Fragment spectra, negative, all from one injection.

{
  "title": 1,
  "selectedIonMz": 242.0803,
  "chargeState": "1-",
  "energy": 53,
  "peaks": [[67.049, 3], [74.017, 3], [78.959, 100, "O3P-"], [91.973, 11], [190.197, 4], [207.106, 3], [242.080, 6, "C7H17NO6P- (precursor)"]]
}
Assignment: Likely formula C7H18NO6P ([M-H]-, ion C7H17NO6P-). This scan alone may not settle the call. Observed at 14.2 min.
Structure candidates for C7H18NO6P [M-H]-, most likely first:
- 0.30 CN(C)CCOP(=O)(O)OCC(O)CO
- 0.70 not listed

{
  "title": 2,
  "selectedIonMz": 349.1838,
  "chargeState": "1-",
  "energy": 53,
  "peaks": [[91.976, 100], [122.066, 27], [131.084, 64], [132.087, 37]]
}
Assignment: The ion is C12H25N6O6-. This scan alone may not settle the call. Observed at 12.8 min.

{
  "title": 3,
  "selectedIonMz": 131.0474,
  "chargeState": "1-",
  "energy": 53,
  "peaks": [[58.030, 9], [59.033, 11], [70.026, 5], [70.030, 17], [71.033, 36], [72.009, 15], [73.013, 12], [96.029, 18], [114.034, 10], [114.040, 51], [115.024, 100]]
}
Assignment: Not annotated. Observed at 12.2 min.

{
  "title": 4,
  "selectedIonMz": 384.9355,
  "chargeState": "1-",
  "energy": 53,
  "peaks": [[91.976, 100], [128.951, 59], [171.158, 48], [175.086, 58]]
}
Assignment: Reads as inorganic or metal-containing ion. This scan alone may not settle the call. Observed at 11.9 min.

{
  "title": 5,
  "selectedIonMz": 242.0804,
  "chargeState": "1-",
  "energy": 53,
  "peaks": [[78.959, 100, "O3P-"], [91.977, 4], [168.044, 4], [169.048, 4]]
}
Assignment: Likely formula C7H18NO6P ([M-H]-, ion C7H17NO6P-). Observed at 13.9 min.

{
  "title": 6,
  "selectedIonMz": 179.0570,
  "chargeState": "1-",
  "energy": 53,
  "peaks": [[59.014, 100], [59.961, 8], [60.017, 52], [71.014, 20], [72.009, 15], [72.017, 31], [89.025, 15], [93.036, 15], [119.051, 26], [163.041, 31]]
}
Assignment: Tentative composition C7H7N4O2-. This scan alone may not settle the call. Much of the strong signal is not assigned to this ion. Observed at 10.2 min.

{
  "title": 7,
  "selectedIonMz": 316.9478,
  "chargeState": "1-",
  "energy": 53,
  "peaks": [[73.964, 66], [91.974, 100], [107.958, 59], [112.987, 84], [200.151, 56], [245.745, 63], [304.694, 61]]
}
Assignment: Reads as inorganic or metal-containing ion. Observed at 11.5 min.

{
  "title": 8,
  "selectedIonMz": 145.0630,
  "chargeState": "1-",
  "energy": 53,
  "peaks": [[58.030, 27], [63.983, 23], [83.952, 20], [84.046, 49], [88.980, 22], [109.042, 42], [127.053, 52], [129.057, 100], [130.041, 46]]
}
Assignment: Losses from the precursor: H2O to 127.053, 2 H2O to 109.042. Observed at 12.0 min.

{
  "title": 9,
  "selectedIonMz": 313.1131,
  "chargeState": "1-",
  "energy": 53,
  "peaks": [[58.030, 19, "C2H4NO-"], [74.025, 16, "C2H4NO2-"], [84.046, 18, "C4H6NO-"], [85.049, 9], [101.073, 6, "C4H9N2O-"], [109.042, 15, "C5H5N2O-"], [110.045, 12, "C2H8NO4-"], [125.037, 7, "C5H5N2O2-"], [127.052, 42], [128.036, 20, "C5H6NO3-"], [128.056, 39], [129.040, 13], [145.063, 100], [146.067, 94]]
}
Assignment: Tentative composition C10H18N4NaO6-. Another ion of the same compound would help confirm this. Observed at 12.0 min.

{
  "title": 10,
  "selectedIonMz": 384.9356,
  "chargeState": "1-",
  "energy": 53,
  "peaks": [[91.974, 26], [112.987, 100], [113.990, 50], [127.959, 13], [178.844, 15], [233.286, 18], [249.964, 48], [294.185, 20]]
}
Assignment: Reads as inorganic or metal-containing ion. Observed at 11.2 min.

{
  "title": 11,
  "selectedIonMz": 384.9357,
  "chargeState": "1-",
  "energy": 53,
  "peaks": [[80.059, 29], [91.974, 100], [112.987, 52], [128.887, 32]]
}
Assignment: Reads as inorganic or metal-containing ion. Observed at 11.4 min.

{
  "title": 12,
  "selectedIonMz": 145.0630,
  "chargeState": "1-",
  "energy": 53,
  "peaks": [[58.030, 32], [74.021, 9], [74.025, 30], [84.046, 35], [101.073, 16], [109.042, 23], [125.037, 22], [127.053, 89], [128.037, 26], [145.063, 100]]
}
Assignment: Likely formula C5H10N2O3 ([M-H]-, ion C5H9N2O3-). Observed at 12.3 min.

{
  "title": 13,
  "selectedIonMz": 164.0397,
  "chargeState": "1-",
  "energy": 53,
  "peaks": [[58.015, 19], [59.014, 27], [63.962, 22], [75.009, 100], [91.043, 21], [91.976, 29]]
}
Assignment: Not annotated. Observed at 12.1 min.

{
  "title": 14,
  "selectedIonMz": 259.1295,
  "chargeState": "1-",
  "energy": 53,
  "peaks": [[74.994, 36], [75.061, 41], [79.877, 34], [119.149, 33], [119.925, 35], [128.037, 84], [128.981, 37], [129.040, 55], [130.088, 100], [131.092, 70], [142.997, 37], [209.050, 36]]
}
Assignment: Likely formula C11H20N2O5 ([M-H]-, ion C11H19N2O5-). Much of the strong signal is not assigned to this ion. Observed at 9.7 min.

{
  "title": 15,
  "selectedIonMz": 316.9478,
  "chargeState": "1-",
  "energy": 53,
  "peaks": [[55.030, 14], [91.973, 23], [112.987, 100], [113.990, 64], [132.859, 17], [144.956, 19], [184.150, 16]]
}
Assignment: Reads as inorganic or metal-containing ion. This scan alone may not settle the call. Observed at 11.2 min.

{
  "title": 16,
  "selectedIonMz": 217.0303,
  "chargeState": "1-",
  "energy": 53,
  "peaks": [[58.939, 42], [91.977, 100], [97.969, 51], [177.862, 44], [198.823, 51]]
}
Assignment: Reads as inorganic or metal-containing ion. Observed at 9.3 min.

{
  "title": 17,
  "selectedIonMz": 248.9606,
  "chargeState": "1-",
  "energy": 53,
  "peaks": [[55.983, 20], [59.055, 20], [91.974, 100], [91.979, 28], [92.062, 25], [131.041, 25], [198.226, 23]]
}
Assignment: Reads as inorganic or metal-containing ion. This scan alone may not settle the call. Observed at 11.6 min.

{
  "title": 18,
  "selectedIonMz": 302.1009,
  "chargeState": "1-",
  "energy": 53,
  "peaks": [[78.959, 100, "O3P-"], [91.977, 28], [211.030, 22], [256.265, 19], [279.106, 21]]
}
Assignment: Tentative composition C9H21NO8P-. Observed at 13.8 min.

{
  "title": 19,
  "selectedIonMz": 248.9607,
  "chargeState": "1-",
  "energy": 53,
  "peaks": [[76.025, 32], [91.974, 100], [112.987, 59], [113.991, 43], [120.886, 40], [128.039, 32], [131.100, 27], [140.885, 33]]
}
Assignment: Reads as inorganic or metal-containing ion. This scan alone may not settle the call. Observed at 11.6 min.

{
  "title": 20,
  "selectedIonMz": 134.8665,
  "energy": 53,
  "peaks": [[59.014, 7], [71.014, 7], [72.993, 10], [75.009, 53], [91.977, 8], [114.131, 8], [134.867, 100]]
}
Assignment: Unknown. The spectrum may be mixed. Observed at 13.8 min.

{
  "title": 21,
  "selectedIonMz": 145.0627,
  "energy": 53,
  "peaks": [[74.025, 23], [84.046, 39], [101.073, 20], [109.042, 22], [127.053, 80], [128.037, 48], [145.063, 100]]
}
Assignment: Losses from the precursor: NH3 to 128.037, H2O to 127.053, 2 H2O to 109.042, CO2 to 101.073. Observed at 11.9 min.

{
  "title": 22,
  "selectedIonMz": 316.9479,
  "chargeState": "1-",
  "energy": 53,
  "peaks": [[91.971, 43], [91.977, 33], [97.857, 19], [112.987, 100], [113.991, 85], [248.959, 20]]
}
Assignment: Reads as inorganic or metal-containing ion. This scan alone may not settle the call. Observed at 11.6 min.

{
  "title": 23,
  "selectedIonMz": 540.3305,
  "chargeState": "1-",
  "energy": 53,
  "peaks": [[78.959, 100, "O3P-"], [91.974, 19], [131.158, 13], [255.234, 45, "C16H31O2-"], [389.479, 16], [540.331, 25, "C25H51NO9P- (precursor)"]]
}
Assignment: A weak lead: LPC 16:0, C24H50NO7P, [M+HCOO]-. Observed at 9.5 min.

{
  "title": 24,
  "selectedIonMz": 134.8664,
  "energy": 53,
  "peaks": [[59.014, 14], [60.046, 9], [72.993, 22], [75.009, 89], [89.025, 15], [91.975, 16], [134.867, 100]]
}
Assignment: Unassigned. The spectrum may be mixed. Observed at 12.5 min.

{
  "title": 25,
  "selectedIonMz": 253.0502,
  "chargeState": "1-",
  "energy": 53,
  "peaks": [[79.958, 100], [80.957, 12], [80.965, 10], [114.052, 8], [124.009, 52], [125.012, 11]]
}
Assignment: Reads as calcium adduct ion (CaC9H13N2O4-). Observed at 13.3 min.

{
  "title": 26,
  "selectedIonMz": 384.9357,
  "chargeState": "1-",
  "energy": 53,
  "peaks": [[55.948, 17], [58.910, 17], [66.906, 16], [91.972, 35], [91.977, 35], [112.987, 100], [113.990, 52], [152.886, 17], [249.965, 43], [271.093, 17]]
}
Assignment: Reads as inorganic or metal-containing ion. Observed at 11.6 min.

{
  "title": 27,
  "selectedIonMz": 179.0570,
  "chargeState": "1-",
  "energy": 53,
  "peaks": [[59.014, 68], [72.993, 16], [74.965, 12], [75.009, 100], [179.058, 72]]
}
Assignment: Tentative composition C7H7N4O2-. This scan alone may not settle the call. Observed at 9.3 min.

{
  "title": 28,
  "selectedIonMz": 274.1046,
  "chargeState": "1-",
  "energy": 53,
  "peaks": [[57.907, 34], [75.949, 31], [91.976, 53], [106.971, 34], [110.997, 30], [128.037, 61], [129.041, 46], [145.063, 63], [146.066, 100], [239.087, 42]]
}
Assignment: Tentative composition C10H16N3O6-. This scan alone may not settle the call. Observed at 13.0 min.

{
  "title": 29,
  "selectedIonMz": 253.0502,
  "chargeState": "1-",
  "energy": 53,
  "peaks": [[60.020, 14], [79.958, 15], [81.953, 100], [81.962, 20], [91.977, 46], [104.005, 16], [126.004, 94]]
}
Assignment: Reads as inorganic or metal-containing ion. Observed at 13.3 min.

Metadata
Species: Rattus norvegicus
Acquired on: Thermo Q Exactive Orbitrap
Preparation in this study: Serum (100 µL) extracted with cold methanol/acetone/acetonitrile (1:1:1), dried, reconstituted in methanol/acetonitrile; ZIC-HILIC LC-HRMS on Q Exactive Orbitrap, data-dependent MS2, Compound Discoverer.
Sample: treatment: fluoxetine; time: 3 weeks treatment; material: serum; health: control (group housed); dose: 15 mg/kg/day
Project: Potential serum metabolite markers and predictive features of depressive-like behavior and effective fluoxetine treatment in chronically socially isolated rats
